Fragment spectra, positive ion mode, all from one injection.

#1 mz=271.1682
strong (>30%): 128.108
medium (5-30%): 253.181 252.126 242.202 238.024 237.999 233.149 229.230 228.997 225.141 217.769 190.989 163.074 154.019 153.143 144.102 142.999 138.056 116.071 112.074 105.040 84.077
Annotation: C13H23N2O4+; most likely C13H22N2O4 as [M+H]+. No structure assigned. This scan alone may not settle the call. It comes off at 0.8 min.
Fragment ions: 116.071 C5H10NO2+ | 128.108 C7H14NO+ | 138.056 C7H8NO2+ | 144.102 C7H14NO2+ | 233.149 C10H21N2O4+ (C3H2 lost)

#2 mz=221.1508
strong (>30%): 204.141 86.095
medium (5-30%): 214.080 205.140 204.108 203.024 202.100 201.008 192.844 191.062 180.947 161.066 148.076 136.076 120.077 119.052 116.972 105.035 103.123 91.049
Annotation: Fragments with one fitting formula: 103.123 C5H15N2+, 86.095 C5H12N+. No confident formula. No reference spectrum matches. It comes off at 1.8 min.

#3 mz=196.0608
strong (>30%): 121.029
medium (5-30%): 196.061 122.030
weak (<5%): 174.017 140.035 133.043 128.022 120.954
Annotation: Composition C9H10NO4+; not identified further. This scan alone may not settle the call. It comes off at 2.3 min.
Fragment ions: 121.029 C7H5O2+ (C2H5NO2 lost) | 196.061 C9H10NO4+ precursor

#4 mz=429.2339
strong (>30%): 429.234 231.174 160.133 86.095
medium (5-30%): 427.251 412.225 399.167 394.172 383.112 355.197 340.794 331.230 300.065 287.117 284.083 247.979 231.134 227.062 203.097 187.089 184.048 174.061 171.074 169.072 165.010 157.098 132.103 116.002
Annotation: Fragments with one fitting formula: 132.103 C6H14NO2+, 86.095 C5H12N+. No confident formula. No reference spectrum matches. It comes off at 3.0 min.

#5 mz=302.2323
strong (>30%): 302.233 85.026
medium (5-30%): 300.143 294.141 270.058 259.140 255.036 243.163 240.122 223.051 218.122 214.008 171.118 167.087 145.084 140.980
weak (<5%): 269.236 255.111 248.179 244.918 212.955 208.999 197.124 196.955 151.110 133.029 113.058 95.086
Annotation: Best ion formula, uncertain: C16H32NO4+. This scan alone may not settle the call. It comes off at 3.8 min.

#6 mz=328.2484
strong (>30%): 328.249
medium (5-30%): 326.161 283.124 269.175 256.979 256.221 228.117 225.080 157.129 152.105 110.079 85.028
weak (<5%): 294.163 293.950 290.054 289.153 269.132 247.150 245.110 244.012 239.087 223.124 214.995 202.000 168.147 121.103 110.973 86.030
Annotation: Best ion formula, uncertain: C18H34NO4+. This scan alone may not settle the call. It comes off at 4.3 min.

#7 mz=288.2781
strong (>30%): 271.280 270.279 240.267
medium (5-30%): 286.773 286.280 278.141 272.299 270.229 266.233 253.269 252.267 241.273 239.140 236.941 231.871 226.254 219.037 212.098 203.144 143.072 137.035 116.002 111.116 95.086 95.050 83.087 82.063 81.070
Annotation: Fragments with one fitting formula: 83.087 C6H11+, 81.070 C6H9+. No confident formula. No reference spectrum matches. It comes off at 5.5 min.

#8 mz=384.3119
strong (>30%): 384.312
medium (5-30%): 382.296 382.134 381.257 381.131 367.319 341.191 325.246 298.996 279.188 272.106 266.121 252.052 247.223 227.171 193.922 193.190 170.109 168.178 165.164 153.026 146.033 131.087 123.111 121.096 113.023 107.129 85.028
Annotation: Fragments with one fitting formula: 121.096 C4H13N2O2+. No confident formula. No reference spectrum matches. It comes off at 5.5 min.

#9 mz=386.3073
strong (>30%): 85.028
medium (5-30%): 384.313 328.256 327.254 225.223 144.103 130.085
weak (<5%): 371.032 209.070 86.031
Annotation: Tentative formulas, best first: C25H40NO2+, score 0.71. The first would be C25H39NO2 as [M+H]+. Assuming C25H40NO2+: main product ions: 225.223 C15H29O+, 144.103 C7H14NO2+, 130.085 C6H12NO2+, 85.028 C4H5O2+. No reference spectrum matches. It comes off at 5.8 min.

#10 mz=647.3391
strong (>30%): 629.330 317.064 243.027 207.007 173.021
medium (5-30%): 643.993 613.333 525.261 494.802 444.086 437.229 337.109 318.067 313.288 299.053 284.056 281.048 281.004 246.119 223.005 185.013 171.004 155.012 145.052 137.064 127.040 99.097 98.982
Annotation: Losses from the precursor: H2O to 629.330. No confident formula. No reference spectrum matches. It comes off at 6.1 min.

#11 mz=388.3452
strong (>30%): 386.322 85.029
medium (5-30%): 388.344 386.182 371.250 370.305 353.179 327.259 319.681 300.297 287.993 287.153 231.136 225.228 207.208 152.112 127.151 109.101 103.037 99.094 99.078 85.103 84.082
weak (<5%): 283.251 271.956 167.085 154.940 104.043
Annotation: Fragments with one fitting formula: 85.029 C4H5O2+, 84.082 C5H10N+. No confident formula. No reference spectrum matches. It comes off at 6.4 min.

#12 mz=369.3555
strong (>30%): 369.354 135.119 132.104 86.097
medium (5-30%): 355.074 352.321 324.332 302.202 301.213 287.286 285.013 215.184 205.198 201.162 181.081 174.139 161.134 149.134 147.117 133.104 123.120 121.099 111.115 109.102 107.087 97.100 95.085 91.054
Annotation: Losses from the precursor: CH3NO to 324.332. Fragments with one fitting formula: 149.134 C11H17+, 147.117 C11H15+, 132.104 C6H14NO2+, 109.102 C8H13+, 107.087 C8H11+, 97.100 C7H13+, 86.097 C5H12N+. No confident formula. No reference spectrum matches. It comes off at 7.5 min.

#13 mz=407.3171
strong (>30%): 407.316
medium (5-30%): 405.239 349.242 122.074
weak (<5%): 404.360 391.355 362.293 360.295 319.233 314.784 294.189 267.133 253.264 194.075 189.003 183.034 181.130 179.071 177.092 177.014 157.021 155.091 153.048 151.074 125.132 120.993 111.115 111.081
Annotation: Best ion formula, uncertain: C23H44NaO4+. Another ion of the same compound would help confirm this. It comes off at 7.8 min.

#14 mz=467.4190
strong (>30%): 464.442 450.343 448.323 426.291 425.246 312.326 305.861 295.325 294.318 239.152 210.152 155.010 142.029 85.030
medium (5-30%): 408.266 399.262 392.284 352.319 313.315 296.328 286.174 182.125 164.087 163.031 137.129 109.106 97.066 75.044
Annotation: Fragments with one fitting formula: 75.044 C3H7O2+. No confident formula. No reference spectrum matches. It comes off at 7.8 min.

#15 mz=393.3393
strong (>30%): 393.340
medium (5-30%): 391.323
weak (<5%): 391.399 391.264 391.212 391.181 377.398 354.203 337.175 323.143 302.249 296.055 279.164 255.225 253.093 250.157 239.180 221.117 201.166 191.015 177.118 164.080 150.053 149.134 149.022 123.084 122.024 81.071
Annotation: Tentative formulas, best first: C25H45O3+, score 0.14. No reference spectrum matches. It comes off at 8.1 min.

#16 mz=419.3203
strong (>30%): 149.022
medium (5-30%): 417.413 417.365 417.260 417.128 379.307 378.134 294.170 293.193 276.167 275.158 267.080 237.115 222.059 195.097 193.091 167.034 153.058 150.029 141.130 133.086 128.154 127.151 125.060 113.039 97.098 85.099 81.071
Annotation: Composition C26H43O4+; not identified further. This scan alone may not settle the call. Some main peaks are unassigned, so the spectrum may be mixed. It comes off at 8.6 min.

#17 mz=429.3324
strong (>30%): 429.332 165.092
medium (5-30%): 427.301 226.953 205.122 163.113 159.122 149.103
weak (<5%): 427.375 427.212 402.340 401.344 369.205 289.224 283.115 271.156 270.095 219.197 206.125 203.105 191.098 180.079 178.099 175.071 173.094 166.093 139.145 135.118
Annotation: Fragments with one fitting formula: 135.118 C10H15+. No confident formula. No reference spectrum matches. It comes off at 9.0 min.

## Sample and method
Organism or sample type: Homo sapiens
Instrument: impact
Clinical group: healthy
Method: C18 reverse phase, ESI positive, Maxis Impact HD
Extract: ethanol-water (9:1)
Material: feces
Time: day 2
Dataset: Malawi Legume Study
